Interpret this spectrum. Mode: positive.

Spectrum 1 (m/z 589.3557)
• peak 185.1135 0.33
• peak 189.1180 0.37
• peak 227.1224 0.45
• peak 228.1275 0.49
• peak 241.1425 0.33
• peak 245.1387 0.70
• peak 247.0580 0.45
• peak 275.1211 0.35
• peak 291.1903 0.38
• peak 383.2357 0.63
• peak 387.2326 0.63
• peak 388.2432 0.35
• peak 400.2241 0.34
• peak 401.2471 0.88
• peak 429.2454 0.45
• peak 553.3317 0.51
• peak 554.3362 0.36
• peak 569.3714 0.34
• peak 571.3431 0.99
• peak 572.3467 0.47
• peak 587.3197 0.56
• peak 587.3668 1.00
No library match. No confident formula. Mass differences fit H2O to 571.3431, 2 H2O to 553.3317. Retention time: 5.4 min.

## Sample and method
Mass spectrometer: maXis
Study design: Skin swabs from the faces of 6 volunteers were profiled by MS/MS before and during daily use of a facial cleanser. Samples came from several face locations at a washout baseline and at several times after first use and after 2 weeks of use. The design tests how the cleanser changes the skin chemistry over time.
Run type: blank
Project: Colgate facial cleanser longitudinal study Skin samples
